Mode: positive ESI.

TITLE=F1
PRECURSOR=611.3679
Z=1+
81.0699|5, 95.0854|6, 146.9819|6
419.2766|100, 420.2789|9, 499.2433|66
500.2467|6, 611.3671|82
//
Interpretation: C31H57NaO8P+; most likely C31H57O8P as [M+Na]+. No structure assigned. This ion alone may not settle the call. (p = 0.76). tR 587 s.
Peak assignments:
81.0699 C6H9+
95.0854 C7H11+
146.9819 C2H5NaO4P+
419.2766 C23H40NaO5+ (C8H17O3P lost)
499.2433 C23H41NaO8P+ (C8H16 lost)
611.3671 precursor

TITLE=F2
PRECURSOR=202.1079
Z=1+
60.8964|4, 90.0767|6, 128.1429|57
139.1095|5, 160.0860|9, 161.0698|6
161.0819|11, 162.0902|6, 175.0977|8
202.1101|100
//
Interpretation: Neutral losses: HCN to 175.0977. Fragments with one fitting formula: 161.0819 C8H9N4+. Formula: undetermined. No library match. tR 590 s.

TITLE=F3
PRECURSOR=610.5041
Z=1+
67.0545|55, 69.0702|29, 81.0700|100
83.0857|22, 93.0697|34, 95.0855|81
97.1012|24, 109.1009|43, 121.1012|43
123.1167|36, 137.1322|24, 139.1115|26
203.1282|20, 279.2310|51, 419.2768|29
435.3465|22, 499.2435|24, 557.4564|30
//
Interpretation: Tentatively the lipid FA 36:4;O4 (C36H64O6, [M+NH4]+). (p = 0.51). tR 592 s.
Peak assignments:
67.0545 C5H7+
69.0702 C5H9+
81.0700 C6H9+
83.0857 C6H11+
93.0697 C7H9+
95.0855 C7H11+
97.1012 C7H13+
109.1009 C8H13+
121.1012 C9H13+
123.1167 C9H15+
137.1322 C10H17+
139.1115 C9H15O+
203.1282 C10H19O4+
279.2310 C18H31O2+
435.3465 C27H47O4+ (C9H21NO2 lost)
557.4564 C36H61O4+ (2 H2O + NH3 lost)

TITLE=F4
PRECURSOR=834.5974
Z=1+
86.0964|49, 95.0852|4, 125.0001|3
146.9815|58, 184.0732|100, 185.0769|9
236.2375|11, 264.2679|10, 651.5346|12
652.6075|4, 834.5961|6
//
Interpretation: Ion formula probably C46H86NNaO8P+. Likely class: Glycerophospholipids. (p = 0.63). tR 592 s.
Peak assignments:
86.0964 C5H12N+
146.9815 C2H5NaO4P+
236.2375 C16H30N+
264.2679 C18H34N+
834.5961 precursor

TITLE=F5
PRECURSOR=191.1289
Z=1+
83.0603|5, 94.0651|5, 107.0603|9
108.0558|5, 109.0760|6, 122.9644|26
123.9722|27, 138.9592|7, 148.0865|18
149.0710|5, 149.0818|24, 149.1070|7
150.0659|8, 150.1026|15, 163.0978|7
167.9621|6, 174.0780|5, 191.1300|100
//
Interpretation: The ion is C10H15N4+. This ion alone may not settle the call. (p = 0.95). tR 592 s.
Peak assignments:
83.0603 C4H7N2+ (C6H8N2 lost)
94.0651 C6H8N+ (C4H7N3 lost)
107.0603 C6H7N2+ (C4H8N2 lost)
108.0558 C5H6N3+ (C5H9N lost)
109.0760 C6H9N2+ (C4H6N2 lost)
148.0865 C8H10N3+ (C2H5N lost)
149.0818 C7H9N4+ (C3H6 lost)
149.1070 C9H13N2+ (CH2N2 lost)
150.1026 C8H12N3+ (C2H3N lost)
163.0978 C8H11N4+ (C2H4 lost)
191.1300 precursor

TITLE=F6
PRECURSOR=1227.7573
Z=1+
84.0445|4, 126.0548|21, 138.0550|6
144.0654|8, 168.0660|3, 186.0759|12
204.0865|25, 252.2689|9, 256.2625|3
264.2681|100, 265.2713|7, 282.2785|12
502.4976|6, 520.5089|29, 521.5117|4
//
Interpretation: Tentatively CCCCCCCCCCCCCC=CC(O)C(COC1OC(CO)C(OC2OC(COC3OC(CO)C(O)C(O)C3NC(C)=O)C(O)C(OC3OC(CO)C(O)C(O)C3O)C2O)C(O)C1O)NC(=O)CCCCCCCCCCCCCCC or a related isomer (C60H110N2O23, [M+H]+). Likely class: Sphingolipids. (p = 0.53). tR 594 s.
Possible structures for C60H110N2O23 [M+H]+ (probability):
Gb4Cer d18:1/16:0, CCCCCCCCCCCCCC=CC(O)C(COC1OC(CO)C(OC2OC(CO)C(OC3OC(CO)C(O)C(OC4OC(CO)C(O)C(O)C4NC(C)=O)C3O)C(O)C2O)C(O)C1O)NC(=O)CCCCCCCCCCCCCCC 22%
iGb4Cer d18:1/16:0, CCCCCCCCCCCCCC=CC(O)C(COC1OC(CO)C(OC2OC(CO)C(O)C(OC3OC(CO)C(O)C(OC4OC(CO)C(O)C(O)C4NC(C)=O)C3O)C2O)C(O)C1O)NC(=O)CCCCCCCCCCCCCCC 4%
CCCCCCCCCCCCCC=CC(O)C(COC1OC(CO)C(OC2OC(CO)C(OC3OC(CO)C(O)C(O)C3NC(C)=O)C(OC3OC(CO)C(O)C(O)C3O)C2O)C(O)C1O)NC(=O)CCCCCCCCCCCCCCC 4%
CCCCCCCCCCCCCC=CC(O)C(COC1OC(CO)C(OC2OC(COC3OC(CO)C(O)C(O)C3NC(C)=O)C(O)C(OC3OC(CO)C(O)C(O)C3O)C2O)C(O)C1O)NC(=O)CCCCCCCCCCCCCCC 4%
none of these 66%
Peak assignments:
84.0445 C4H6NO+
126.0548 C6H8NO2+
138.0550 C7H8NO2+
144.0654 C6H10NO3+
186.0759 C8H12NO4+
204.0865 C8H14NO5+
252.2689 C17H34N+
264.2681 C18H34N+
282.2785 C18H36NO+
502.4976 C34H64NO+

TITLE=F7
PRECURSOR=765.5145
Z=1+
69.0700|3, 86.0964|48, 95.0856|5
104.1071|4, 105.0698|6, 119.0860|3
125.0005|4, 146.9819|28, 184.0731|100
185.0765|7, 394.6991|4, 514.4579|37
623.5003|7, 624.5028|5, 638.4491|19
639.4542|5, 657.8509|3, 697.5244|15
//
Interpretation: Fragments with one fitting formula: 105.0698 C8H9+, 86.0964 C5H12N+. Formula: undetermined. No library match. tR 599 s.

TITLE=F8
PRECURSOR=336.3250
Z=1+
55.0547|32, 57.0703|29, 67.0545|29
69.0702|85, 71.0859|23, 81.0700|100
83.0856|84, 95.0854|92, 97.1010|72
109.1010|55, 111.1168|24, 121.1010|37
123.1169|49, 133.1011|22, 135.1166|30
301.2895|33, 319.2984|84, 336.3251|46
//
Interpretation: Tentatively the lipid FA 22:2 amide (C22H41NO, [M+H]+). (p = 0.92). tR 599 s.
Peak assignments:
55.0547 C4H7+
57.0703 C4H9+
67.0545 C5H7+
69.0702 C5H9+
71.0859 C5H11+
81.0700 C6H9+
83.0856 C6H11+
95.0854 C7H11+
97.1010 C7H13+
109.1010 C8H13+
111.1168 C8H15+
121.1010 C9H13+
123.1169 C9H15+
133.1011 C10H13+
135.1166 C10H15+
301.2895 C22H37+ (H2O + NH3 lost)
319.2984 C22H39O+ (NH3 lost)
336.3251 precursor

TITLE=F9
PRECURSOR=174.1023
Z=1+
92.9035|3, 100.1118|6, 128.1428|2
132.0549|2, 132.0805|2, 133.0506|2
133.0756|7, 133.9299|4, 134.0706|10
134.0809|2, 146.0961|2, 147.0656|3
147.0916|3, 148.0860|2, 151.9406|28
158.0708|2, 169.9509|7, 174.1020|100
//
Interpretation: Ion formula probably C10H12N3+. This spectrum alone may not be enough to confirm it. tR 599 s.

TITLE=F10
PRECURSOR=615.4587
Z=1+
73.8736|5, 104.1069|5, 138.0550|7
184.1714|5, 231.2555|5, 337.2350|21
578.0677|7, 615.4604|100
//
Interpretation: Fragments with one fitting formula: 138.0550 C7H8NO2+, 104.1069 C5H14NO+. Formula: undetermined. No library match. tR 602 s.

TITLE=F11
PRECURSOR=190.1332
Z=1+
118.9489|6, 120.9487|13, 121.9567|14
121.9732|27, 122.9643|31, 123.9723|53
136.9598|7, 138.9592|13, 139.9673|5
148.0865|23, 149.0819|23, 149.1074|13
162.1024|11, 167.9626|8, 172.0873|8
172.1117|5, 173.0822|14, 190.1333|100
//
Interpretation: Neutral losses: C2H4 to 162.1024, C3H6 to 148.0865. Fragments with one fitting formula: 162.1024 C9H12N3+, 149.1074 C9H13N2+, 148.0865 C8H10N3+. Formula: undetermined. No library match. tR 602 s.

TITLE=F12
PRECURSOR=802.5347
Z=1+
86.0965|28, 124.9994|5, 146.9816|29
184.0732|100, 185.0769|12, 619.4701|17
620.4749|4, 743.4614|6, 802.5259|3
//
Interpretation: Ion formula probably C44H78NNaO8P+. Likely class: Glycerophospholipids. (p = 0.87). tR 603 s.
Peak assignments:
86.0965 C5H12N+
146.9816 C2H5NaO4P+
743.4614 C41H69NaO8P+ (C3H9N lost)
802.5259 precursor

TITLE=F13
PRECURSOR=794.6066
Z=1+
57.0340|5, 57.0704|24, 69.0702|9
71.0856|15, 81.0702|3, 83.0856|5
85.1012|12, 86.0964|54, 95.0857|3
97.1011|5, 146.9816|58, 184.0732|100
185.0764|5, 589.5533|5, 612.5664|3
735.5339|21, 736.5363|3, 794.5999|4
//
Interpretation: Neutral losses: C3H9N to 735.5339. Fragments with one fitting formula: 86.0964 C5H12N+, 85.1012 C6H13+, 83.0856 C6H11+, 71.0856 C5H11+, 69.0702 C5H9+, 57.0704 C4H9+, 57.0340 C3H5O+. Formula: undetermined. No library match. tR 604 s.

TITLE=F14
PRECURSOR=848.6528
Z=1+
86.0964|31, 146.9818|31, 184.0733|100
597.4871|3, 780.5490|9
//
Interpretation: C50H91NO7P+; most likely C50H90NO7P as [M+H]+. No structure assigned. (p = 0.83). tR 605 s.
Peak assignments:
86.0964 C5H12N+
184.0733 C5H15NO4P+

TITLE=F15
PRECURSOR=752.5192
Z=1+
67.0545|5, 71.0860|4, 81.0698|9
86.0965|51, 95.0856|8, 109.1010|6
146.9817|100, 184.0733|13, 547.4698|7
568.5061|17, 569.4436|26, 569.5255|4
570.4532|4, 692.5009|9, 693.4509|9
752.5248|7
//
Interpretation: C40H76NNaO8P+; most likely C40H76NO8P as [M+Na]+. No structure assigned. Likely class: Glycerophospholipids. (p = 0.87). tR 605 s.
Peak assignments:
67.0545 C5H7+
71.0860 C5H11+
81.0698 C6H9+
86.0965 C5H12N+
95.0856 C7H11+
109.1010 C8H13+
146.9817 C2H5NaO4P+
569.5255 C37H70NaO2+ (C3H6NO6P lost)
752.5248 precursor

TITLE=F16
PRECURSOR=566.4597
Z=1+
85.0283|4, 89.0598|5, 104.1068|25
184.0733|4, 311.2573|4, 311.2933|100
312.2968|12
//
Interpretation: Ranked ion formulas (unconfirmed): C34H64NO3S+ 0.70. If right, neutral C34H63NO3S, [M+H]+. Assuming C34H64NO3S+: main product ions: 311.2933 C20H39O2+, 104.1068 C5H14NO+. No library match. tR 608 s.

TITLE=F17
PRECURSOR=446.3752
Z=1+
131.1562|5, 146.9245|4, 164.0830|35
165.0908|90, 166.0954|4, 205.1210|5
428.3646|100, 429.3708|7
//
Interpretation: Neutral losses: H2O to 428.3646. Ranked ion formulas (unconfirmed): C27H48N3O2+ 0.45. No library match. tR 610 s.

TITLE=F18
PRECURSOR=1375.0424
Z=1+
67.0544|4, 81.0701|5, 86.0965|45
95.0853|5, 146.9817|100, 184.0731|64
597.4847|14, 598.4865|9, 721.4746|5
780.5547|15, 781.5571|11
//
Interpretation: Fragments with one fitting formula: 95.0853 C7H11+, 86.0965 C5H12N+. Formula: undetermined. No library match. tR 610 s.

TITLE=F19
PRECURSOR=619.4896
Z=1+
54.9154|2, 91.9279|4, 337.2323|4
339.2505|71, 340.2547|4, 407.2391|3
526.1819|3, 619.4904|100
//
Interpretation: Ion formula probably C36H68NaO6+. (p = 0.61). tR 616 s.
Peak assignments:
339.2505 C18H36NaO4+
407.2391 C21H36NaO6+
619.4904 precursor

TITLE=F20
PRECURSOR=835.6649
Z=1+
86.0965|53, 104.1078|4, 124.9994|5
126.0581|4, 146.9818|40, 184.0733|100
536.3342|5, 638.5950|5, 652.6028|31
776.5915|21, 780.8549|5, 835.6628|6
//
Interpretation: Ion formula probably C47H93N2NaO6P+. (p = 0.60). tR 620 s.
Peak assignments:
86.0965 C5H12N+
146.9818 C2H5NaO4P+
652.6028 C44H78NO2+ (C3H15NNaO4P lost)
776.5915 C44H84NNaO6P+ (C3H9N lost)
835.6628 precursor

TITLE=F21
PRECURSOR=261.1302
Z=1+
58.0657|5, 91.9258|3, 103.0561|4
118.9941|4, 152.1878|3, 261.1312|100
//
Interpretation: The ion is C10H22NaO6+. This ion alone may not settle the call. tR 623 s.

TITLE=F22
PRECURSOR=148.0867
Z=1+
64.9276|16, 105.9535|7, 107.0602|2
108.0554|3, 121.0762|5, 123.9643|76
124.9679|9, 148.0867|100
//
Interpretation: Ion formula probably C8H10N3+. Possibly formed in the source. tR 631 s.

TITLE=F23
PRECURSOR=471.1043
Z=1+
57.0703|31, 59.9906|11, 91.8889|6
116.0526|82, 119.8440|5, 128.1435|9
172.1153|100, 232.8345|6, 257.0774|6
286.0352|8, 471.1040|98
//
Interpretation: Reads as aluminium adduct ion (AlC17H25O12Na+). (p = 0.61). tR 631 s.

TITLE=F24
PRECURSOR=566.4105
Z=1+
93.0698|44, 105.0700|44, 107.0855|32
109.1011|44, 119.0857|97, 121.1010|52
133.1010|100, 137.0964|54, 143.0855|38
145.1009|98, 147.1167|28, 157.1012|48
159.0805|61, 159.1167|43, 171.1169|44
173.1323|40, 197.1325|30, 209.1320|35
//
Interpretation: Fragments with one fitting formula: 173.1323 C13H17+, 171.1169 C13H15+, 159.1167 C12H15+, 157.1012 C12H13+, 147.1167 C11H15+, 145.1009 C11H13+, 143.0855 C11H11+, 137.0964 C9H13O+, 133.1010 C10H13+, 121.1010 C9H13+, 119.0857 C9H11+, 109.1011 C8H13+, 107.0855 C8H11+, 105.0700 C8H9+, 93.0698 C7H9+. Ranked ion formulas (unconfirmed): C38H52N3O+ 0.21. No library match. tR 632 s.

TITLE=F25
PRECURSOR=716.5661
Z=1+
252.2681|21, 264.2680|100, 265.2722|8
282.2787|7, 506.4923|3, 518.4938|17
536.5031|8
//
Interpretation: Probably HexCer 34:1;O3, C40H77NO9, as [M+H]+. (p = 0.72). tR 632 s.
Peak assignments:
252.2681 C17H34N+
264.2680 C18H34N+
282.2787 C18H36NO+
518.4938 C34H64NO2+ (C6H14O7 lost)
536.5031 C34H66NO3+ (C6H12O6 lost)

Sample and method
Sample origin: Homo sapiens
Acquired on: Q Exactive
Material: serum (NIST SRM 1950)
Dose: dilution factor 1
Method: C18 Polar column, Q Exactive, LC-MS/MS
Extract: 80% ethanol
Study: NIST 1950 Serum SRM serial dilution analyzed with Feature Based Molecular Networking
